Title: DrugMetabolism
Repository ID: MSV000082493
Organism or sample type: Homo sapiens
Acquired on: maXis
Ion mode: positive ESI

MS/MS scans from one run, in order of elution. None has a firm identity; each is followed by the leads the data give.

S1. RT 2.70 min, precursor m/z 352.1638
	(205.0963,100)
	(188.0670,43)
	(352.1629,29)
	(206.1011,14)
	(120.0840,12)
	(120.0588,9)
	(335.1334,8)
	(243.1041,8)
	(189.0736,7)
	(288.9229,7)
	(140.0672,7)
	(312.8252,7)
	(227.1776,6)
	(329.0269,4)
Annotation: Tentatively H-phe-trp-oh, NC(Cc1ccccc1)C(=O)NC(Cc1c[nH]c2ccccc12)C(=O)O or a related isomer (C20H21N3O3, [M+H]+).
Possible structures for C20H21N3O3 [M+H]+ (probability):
- H-phe-trp-oh, NC(Cc1ccccc1)C(=O)NC(Cc1c[nH]c2ccccc12)C(=O)O: 0.36
- none of these: 0.64
Peaks:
- 205.0963 C11H13N2O2+ loss of C9H9NO
- 352.1629 precursor

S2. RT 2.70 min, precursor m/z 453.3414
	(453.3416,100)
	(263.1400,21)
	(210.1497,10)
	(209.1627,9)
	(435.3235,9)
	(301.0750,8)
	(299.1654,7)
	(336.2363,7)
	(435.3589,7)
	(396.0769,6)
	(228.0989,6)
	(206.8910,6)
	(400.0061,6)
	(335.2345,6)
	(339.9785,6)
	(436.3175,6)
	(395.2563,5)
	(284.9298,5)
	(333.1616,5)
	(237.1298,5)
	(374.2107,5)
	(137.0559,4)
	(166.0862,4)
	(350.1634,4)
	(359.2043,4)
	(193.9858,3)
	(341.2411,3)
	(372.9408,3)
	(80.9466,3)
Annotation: Ion formula C24H45N4O4+; adduct and structure open. This scan alone may not settle the call.

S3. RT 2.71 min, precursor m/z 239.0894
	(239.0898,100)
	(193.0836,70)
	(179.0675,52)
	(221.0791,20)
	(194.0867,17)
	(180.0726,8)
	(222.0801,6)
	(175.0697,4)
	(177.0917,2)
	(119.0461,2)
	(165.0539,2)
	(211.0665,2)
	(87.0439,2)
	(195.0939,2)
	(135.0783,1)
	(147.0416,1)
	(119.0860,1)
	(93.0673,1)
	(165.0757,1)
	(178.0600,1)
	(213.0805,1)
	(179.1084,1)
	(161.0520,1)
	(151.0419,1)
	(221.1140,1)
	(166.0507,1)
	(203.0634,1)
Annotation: Likely formula C12H14O5 ([M+H]+, ion C12H15O5+). This scan alone may not settle the call.
Possible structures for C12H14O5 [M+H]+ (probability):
- 3-carboxy-4-methyl-5-propylene-2-furanpropanoic acid, CC=Cc1oc(CCC(=O)O)c(C(=O)O)c1C: 0.19
- 3,4-dimethyl-5-carboxyethyl-2-furanacrylic acid, Cc1c(C=CC(=O)O)oc(CCC(=O)O)c1C: 0.04
- none of these: 0.77
Peaks:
- 179.0675 C10H11O3+ loss of C2H4O2
- 193.0836 C11H13O3+ loss of CH2O2
- 221.0791 C12H13O4+ loss of H2O
- 239.0898 precursor

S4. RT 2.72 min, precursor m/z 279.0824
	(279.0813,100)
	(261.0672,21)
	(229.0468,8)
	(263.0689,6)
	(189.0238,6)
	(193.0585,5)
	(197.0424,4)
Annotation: Best ion formula, uncertain: C12H16NaO6+. This scan alone may not settle the call.

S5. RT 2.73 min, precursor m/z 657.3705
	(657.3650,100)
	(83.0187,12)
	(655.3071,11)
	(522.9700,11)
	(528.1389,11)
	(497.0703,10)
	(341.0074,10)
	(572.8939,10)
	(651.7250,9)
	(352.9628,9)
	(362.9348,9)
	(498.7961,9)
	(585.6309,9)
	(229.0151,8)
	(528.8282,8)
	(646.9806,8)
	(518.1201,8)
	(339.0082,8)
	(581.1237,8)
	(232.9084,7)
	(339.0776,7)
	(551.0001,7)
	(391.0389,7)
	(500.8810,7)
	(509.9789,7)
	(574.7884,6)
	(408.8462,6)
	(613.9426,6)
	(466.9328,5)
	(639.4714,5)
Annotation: Best ion formula, uncertain: C28H58NaO15+. Another ion of the same compound would help confirm this.

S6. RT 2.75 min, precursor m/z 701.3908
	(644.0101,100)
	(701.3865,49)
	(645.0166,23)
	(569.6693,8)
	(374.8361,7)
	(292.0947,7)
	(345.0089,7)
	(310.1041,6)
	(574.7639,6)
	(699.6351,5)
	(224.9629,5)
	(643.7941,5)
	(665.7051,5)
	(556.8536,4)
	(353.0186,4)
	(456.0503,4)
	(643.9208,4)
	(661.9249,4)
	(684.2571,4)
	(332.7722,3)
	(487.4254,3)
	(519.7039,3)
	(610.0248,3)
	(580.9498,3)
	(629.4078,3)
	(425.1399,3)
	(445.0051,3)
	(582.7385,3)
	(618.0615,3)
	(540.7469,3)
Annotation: Best ion formula, uncertain: C30H62NaO16+. Another ion of the same compound would help confirm this. Much of the strong signal is not assigned to this ion.

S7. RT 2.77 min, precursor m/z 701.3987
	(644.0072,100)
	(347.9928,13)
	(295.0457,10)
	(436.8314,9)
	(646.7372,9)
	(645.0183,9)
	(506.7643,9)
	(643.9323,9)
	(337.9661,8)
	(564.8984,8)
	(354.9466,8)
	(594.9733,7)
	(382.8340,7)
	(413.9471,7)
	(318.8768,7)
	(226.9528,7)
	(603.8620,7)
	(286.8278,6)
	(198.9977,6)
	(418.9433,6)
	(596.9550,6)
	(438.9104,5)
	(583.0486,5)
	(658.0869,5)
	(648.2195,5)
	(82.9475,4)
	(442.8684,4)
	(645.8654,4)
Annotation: Best ion formula, uncertain: C30H62NaO16+. Another ion of the same compound would help confirm this. Much of the strong signal is not assigned to this ion.

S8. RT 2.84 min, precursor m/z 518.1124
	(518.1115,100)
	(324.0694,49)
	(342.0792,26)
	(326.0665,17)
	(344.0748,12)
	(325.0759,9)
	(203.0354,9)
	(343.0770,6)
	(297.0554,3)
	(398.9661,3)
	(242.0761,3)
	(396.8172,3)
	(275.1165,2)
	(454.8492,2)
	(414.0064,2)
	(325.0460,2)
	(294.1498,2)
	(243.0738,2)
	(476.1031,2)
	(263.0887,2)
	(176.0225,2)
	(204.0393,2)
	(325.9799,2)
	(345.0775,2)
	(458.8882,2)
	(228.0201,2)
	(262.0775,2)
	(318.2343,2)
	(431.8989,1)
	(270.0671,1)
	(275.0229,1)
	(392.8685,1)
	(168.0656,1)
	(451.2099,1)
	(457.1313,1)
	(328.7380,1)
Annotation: Tentatively 1-hydroxymidazolam beta-glucuronide, O=C(O)C1OC(OCc2ncc3n2-c2ccc(Cl)cc2C(c2ccccc2F)=NC3)C(O)C(O)C1O or a related isomer (C24H21ClFN3O7, [M+H]+). Class: Benzodiazepines.
Possible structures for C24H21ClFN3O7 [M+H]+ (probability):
- 1-hydroxymidazolam beta-glucuronide, O=C(O)C1OC(OCc2ncc3n2-c2ccc(Cl)cc2C(c2ccccc2F)=NC3)C(O)C(O)C1O: 0.64
- 4-hydroxymidazolam beta-glucuronide, Cc1ncc2n1-c1ccc(Cl)cc1C(c1ccccc1F)=NC2OC1OC(C(=O)O)C(O)C(O)C1O: 0.05
- none of these: 0.31
Peaks:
- 324.0694 C18H12ClFN3+ loss of C6H10O7
- 342.0792 C18H14ClFN3O+ loss of C6H8O6
- 414.0064 C18H9ClN3O7+ loss of C6H13F
- 476.1031 C22H20ClFN3O6+ loss of C2H2O
- 518.1115 precursor

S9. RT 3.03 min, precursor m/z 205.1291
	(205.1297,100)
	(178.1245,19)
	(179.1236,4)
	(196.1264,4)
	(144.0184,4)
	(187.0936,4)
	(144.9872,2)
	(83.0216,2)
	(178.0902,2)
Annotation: Best ion formula, uncertain: C10H18N2NaO+. This scan alone may not settle the call.

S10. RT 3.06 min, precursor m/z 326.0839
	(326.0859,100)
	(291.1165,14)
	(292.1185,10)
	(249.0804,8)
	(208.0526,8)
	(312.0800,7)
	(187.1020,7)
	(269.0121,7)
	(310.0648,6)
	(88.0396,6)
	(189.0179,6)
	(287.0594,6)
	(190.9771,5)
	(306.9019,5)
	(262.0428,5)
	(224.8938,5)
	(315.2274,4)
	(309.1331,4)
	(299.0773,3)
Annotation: [M+H]+ of C18H13ClFN3, probably Midazolam, Cc1ncc2n1-c1ccc(Cl)cc1C(c1ccccc1F)=NC2.

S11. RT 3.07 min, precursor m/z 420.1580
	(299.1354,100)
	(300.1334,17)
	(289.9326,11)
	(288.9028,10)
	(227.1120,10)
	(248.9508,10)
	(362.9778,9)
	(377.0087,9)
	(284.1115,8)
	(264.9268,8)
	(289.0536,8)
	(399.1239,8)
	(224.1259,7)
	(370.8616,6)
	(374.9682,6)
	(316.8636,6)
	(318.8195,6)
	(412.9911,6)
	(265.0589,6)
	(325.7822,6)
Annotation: Likely formula C20H25N3O5S ([M+H]+, ion C20H26N3O5S+). This scan alone may not settle the call.
Peaks:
- 224.1259 C12H18NO3+ loss of C8H8N2O2S
- 284.1115 C17H18NOS+ loss of C3H8N2O4
- 289.0536 C15H13O4S+ loss of C5H13N3O
- 299.1354 C17H19N2O3+ loss of C3H7NO2S

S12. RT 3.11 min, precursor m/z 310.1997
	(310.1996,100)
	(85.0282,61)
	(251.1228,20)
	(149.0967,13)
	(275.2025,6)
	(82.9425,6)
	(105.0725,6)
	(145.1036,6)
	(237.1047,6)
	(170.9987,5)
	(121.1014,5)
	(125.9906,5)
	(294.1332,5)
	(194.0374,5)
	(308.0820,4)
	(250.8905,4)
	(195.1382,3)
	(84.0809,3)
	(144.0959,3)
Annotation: Ion formula C17H28NO4+; adduct and structure open. This scan alone may not settle the call.
Peaks:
- 84.0809 C5H10N+
- 85.0282 C4H5O2+
- 121.1014 C9H13+ loss of C8H15NO4
- 149.0967 C10H13O+ loss of C7H15NO3
- 195.1382 C12H19O2+ loss of C5H9NO2
- 310.1996 precursor

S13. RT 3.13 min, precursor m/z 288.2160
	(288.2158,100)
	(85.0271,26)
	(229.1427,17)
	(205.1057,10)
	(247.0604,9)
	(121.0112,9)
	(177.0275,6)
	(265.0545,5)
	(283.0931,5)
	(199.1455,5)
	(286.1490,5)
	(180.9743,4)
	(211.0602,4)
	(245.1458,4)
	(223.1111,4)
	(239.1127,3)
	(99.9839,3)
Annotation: Best ion formula, uncertain: C15H30NO4+.

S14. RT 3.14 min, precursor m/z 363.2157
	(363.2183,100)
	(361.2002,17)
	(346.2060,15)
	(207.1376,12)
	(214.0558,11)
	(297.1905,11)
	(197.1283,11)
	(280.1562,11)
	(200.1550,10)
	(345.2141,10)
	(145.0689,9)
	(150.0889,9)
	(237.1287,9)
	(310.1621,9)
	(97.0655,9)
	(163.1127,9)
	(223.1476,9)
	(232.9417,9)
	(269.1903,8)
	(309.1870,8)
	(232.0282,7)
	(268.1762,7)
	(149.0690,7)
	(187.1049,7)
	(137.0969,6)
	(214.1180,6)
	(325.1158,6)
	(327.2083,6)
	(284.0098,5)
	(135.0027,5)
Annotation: Ion formula C21H31O5+; adduct and structure open. This scan alone may not settle the call.

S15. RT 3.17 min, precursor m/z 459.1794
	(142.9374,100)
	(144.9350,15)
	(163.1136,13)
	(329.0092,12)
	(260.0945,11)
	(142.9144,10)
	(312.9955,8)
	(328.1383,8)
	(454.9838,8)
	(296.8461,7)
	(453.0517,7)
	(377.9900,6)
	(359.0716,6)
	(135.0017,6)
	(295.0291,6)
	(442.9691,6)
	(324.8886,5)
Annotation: Best ion formula, uncertain: C26H28NaO6+. Another ion of the same compound would help confirm this. Much of the strong signal is not assigned to this ion.

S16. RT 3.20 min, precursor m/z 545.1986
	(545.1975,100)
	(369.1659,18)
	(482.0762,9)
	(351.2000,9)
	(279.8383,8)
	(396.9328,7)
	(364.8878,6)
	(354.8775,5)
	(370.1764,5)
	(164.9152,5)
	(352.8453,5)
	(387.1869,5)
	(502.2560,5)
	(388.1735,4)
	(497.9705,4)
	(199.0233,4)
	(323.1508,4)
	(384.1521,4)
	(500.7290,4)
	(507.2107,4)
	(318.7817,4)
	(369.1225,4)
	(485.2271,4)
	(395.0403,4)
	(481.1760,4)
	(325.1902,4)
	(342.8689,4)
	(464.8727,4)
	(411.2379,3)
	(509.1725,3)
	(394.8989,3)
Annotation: Best ion formula, uncertain: C26H34NaO11+.
